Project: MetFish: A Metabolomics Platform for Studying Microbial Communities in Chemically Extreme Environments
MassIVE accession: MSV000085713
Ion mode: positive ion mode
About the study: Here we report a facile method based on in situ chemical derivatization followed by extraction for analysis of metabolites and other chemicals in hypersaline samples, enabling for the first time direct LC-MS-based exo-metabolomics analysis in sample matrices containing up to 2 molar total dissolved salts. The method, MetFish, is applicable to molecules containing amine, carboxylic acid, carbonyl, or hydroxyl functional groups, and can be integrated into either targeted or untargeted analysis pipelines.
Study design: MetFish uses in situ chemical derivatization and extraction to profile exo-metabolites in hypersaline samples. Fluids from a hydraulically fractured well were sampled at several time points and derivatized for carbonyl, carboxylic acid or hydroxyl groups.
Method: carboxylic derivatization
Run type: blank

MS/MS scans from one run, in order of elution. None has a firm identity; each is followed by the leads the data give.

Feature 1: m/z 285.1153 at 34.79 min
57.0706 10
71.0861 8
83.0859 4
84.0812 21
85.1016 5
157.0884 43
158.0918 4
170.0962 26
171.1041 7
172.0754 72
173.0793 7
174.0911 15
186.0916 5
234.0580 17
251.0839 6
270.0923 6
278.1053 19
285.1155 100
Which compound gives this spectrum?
Reads as calcium adduct ion (CaC13H24NOCl+). Confidence 0.50.

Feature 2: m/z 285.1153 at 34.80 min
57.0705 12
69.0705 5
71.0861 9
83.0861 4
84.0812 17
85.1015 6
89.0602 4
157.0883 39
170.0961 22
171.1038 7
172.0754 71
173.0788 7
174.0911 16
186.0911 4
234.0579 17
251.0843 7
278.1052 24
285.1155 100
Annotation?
Small ions: 170.0961 C12H12N+, 89.0602 C4H9O2+, 85.1015 C6H13+, 84.0812 C5H10N+, 83.0861 C6H11+, 71.0861 C5H11+, 69.0705 C5H9+, 57.0705 C4H9+.

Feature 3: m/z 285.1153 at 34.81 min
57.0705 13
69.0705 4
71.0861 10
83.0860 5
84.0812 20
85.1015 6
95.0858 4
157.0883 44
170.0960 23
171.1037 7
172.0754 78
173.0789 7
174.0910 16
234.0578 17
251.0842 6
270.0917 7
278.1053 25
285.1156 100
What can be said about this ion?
Reads as calcium adduct ion (CaC13H24NOCl+). Confidence 0.50.

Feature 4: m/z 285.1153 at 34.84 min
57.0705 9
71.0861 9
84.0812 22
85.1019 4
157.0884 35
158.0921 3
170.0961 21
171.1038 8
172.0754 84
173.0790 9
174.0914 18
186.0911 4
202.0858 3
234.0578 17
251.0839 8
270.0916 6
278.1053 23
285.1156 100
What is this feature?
Reads as calcium adduct ion (CaC13H24NOCl+). Confidence 0.50.

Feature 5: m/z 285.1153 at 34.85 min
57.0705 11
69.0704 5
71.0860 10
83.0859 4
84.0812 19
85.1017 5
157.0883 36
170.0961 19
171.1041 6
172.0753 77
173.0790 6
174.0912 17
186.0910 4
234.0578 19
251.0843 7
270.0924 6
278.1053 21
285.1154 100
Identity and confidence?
Small ions: 170.0961 C12H12N+, 85.1017 C6H13+, 84.0812 C5H10N+, 83.0859 C6H11+, 71.0860 C5H11+, 69.0704 C5H9+, 57.0705 C4H9+. Formula candidates: C17H18ClN2+ (score 0.24, explains 73%).

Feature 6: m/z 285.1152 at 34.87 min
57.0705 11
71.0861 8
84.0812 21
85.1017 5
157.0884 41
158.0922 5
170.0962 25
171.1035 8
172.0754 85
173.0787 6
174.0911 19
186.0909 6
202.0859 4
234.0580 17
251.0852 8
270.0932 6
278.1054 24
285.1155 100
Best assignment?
Reads as calcium adduct ion (CaC13H24NOCl+). Confidence 0.50.

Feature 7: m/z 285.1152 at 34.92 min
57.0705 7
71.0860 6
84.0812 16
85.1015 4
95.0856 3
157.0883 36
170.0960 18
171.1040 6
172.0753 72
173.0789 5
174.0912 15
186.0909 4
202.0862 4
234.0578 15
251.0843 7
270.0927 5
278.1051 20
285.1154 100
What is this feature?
Reads as calcium adduct ion (CaC13H24NOCl+). Confidence 0.50.

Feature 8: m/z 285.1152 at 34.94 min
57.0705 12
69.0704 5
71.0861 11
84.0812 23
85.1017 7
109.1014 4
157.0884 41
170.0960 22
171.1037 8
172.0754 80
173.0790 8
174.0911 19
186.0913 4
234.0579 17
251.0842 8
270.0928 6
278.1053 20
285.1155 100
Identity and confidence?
Reads as calcium adduct ion (CaC13H24NOCl+). Confidence 0.50.

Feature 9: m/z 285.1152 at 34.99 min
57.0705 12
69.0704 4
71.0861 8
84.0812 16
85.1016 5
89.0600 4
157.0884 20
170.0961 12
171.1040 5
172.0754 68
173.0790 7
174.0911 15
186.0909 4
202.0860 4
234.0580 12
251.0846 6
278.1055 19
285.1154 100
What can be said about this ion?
Small ions: 170.0961 C12H12N+, 89.0600 C4H9O2+, 85.1016 C6H13+, 84.0812 C5H10N+, 71.0861 C5H11+, 69.0704 C5H9+, 57.0705 C4H9+. Formula candidates: C17H18ClN2+ (score 0.27, explains 70%).

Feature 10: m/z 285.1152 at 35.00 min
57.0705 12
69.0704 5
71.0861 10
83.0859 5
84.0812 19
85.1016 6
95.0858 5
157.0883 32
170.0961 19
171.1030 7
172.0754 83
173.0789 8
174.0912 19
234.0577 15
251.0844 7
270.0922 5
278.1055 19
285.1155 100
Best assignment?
Small ions: 170.0961 C12H12N+, 95.0858 C7H11+, 85.1016 C6H13+, 84.0812 C5H10N+, 83.0859 C6H11+, 71.0861 C5H11+, 69.0704 C5H9+, 57.0705 C4H9+. Formula candidates: C17H18ClN2+ (score 0.26, explains 70%).

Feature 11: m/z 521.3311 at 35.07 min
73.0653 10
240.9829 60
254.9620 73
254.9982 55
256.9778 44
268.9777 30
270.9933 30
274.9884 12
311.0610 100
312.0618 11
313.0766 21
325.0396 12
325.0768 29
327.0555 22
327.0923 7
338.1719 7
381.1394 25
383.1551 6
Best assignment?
Small ions: 73.0653 C4H9O+.

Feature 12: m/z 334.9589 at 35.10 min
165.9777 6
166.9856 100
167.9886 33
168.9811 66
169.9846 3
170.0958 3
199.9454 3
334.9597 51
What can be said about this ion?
Likely inorganic or metal-containing ion. Confidence 0.80.

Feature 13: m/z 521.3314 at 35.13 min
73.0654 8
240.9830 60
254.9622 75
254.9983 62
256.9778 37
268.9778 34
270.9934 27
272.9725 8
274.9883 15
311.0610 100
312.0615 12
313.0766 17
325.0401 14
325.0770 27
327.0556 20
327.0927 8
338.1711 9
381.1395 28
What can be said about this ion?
Small ions: 73.0654 C4H9O+.

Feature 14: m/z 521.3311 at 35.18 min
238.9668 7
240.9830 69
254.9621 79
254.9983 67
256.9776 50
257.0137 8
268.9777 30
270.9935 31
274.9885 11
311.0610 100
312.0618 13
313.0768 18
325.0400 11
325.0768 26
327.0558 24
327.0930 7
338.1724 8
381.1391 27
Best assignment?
No confident match or formula.

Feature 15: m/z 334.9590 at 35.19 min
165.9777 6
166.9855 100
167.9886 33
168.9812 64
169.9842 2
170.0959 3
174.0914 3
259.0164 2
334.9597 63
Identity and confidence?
Likely inorganic or metal-containing ion. Confidence 0.80.

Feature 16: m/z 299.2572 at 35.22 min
55.0549 14 C4H7+
57.0706 100 C4H9+
67.0548 42 C5H7+
69.0704 66 C5H9+
71.0861 94 C5H11+
81.0703 92 C6H9+
83.0859 66 C6H11+
95.0859 66 C7H11+
97.1015 63 C7H13+
107.0859 26 C8H11+ loss of C10H24O3
109.1012 51 C8H13+ loss of C10H22O3
111.1169 28 C8H15+ loss of C10H20O3
121.1011 22 C9H13+ loss of C9H22O3
123.1168 53 C9H15+ loss of C9H20O3
133.1010 23 C10H13+ loss of C8H22O3
141.1271 76 C9H17O+ loss of C9H18O2
161.1328 16 C12H17+ loss of C6H18O3
245.2257 18 C18H29+ loss of 3 H2O
Identity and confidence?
Likely formula C18H34O3 ([M+H]+, ion C18H35O3+). Class: Fatty Acyls. Confidence 0.83.
Ranked candidates for C18H34O3 [M+H]+: 9-Oxooctadecanoic acid, CCCCCCCCCC(=O)CCCCCCCC(=O)O 46%; 10-Oxooctadecanoic acid, CCCCCCCCC(=O)CCCCCCCCC(=O)O 5%; FA 18:1+1O, CCCCCCCCC1OC1CCCCCCCC(=O)O 4%; other 45%

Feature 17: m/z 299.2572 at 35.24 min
55.0549 22 C4H7+
57.0706 100 C4H9+
67.0548 34 C5H7+
69.0704 70 C5H9+
71.0861 93 C5H11+
81.0703 97 C6H9+
83.0859 75 C6H11+
95.0858 65 C7H11+
97.1015 63 C7H13+
107.0858 28 C8H11+ loss of C10H24O3
109.1013 51 C8H13+ loss of C10H22O3
111.1169 31 C8H15+ loss of C10H20O3
119.0855 19 C9H11+ loss of C9H24O3
121.1014 18 C9H13+ loss of C9H22O3
123.1168 68 C9H15+ loss of C9H20O3
133.1011 22 C10H13+ loss of C8H22O3
141.1271 98 C9H17O+ loss of C9H18O2
245.2266 17 C18H29+ loss of 3 H2O
Which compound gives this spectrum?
Likely formula C18H34O3 ([M+H]+, ion C18H35O3+). Class: Fatty Acyls. Confidence 0.83.
Ranked candidates for C18H34O3 [M+H]+: 9-Oxooctadecanoic acid, CCCCCCCCCC(=O)CCCCCCCC(=O)O 46%; 10-Oxooctadecanoic acid, CCCCCCCCC(=O)CCCCCCCCC(=O)O 5%; FA 18:1+1O, CCCCCCCCC1OC1CCCCCCCC(=O)O 4%; other 45%

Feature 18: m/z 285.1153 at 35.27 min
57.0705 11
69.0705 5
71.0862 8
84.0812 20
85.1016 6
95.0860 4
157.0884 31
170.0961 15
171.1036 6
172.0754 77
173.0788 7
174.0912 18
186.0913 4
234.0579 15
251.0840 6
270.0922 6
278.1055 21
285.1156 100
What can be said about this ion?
Small ions: 170.0961 C12H12N+, 95.0860 C7H11+, 85.1016 C6H13+, 84.0812 C5H10N+, 71.0862 C5H11+, 69.0705 C5H9+, 57.0705 C4H9+. Formula candidates: C17H18ClN2+ (score 0.23, explains 77%).

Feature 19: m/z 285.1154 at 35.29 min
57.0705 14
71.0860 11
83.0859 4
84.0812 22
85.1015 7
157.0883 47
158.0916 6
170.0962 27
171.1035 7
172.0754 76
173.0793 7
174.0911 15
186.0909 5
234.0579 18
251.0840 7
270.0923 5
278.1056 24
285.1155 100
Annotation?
Reads as calcium adduct ion (CaC13H24NOCl+). Confidence 0.50.

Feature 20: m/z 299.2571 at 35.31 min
57.0706 95 C4H9+
67.0548 36 C5H7+
69.0705 62 C5H9+
71.0861 100 C5H11+
81.0703 87 C6H9+
83.0859 70 C6H11+
95.0858 57 C7H11+
97.1015 59 C7H13+
107.0858 25 C8H11+ loss of C10H24O3
109.1013 54 C8H13+ loss of C10H22O3
111.1168 29 C8H15+ loss of C10H20O3
121.1013 20 C9H13+ loss of C9H22O3
123.1168 52 C9H15+ loss of C9H20O3
133.1011 20 C10H13+ loss of C8H22O3
141.1271 100 C9H17O+ loss of C9H18O2
147.1172 15 C11H15+ loss of C7H20O3
245.2265 18 C18H29+ loss of 3 H2O
253.2528 16 C17H33O+ loss of CH2O2
Annotation?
Likely formula C18H34O3 ([M+H]+, ion C18H35O3+). Confidence 0.83.
Ranked candidates for C18H34O3 [M+H]+: 9-Oxooctadecanoic acid, CCCCCCCCCC(=O)CCCCCCCC(=O)O 46%; 10-Oxooctadecanoic acid, CCCCCCCCC(=O)CCCCCCCCC(=O)O 5%; FA 18:1+1O, CCCCCCCCC1OC1CCCCCCCC(=O)O 4%; other 45%

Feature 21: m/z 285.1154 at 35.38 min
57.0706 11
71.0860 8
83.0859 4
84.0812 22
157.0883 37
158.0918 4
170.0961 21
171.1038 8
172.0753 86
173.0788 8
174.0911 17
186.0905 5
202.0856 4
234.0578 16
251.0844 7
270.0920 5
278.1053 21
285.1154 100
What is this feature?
Small ions: 170.0961 C12H12N+, 84.0812 C5H10N+, 71.0860 C5H11+. Formula candidates: C17H18ClN2+ (score 0.21, explains 63%).

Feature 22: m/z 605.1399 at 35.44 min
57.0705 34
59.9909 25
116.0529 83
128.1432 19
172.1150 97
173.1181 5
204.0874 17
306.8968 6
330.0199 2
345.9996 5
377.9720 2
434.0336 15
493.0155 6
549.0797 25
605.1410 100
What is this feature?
Mass differences fit C4H8 to 549.0797. Small ions: 128.1432 C8H18N+, 57.0705 C4H9+.

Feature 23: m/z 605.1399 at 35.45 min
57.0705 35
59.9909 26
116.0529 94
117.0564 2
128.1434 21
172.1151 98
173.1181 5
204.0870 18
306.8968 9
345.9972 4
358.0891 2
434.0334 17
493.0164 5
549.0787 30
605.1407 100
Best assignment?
Mass differences fit C4H8 to 549.0787. Small ions: 128.1434 C8H18N+, 57.0705 C4H9+.

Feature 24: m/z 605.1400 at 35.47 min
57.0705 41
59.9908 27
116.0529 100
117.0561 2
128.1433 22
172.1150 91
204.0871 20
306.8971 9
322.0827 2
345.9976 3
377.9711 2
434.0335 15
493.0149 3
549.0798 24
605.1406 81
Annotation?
Mass differences fit C4H8 to 549.0798. Small ions: 128.1433 C8H18N+, 57.0705 C4H9+.

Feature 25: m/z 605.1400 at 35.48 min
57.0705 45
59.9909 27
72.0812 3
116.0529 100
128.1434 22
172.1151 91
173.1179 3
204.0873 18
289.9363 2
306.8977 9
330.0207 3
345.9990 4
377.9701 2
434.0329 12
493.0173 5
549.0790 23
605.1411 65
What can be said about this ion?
Mass differences fit C4H8 to 549.0790. Small ions: 128.1434 C8H18N+, 57.0705 C4H9+.
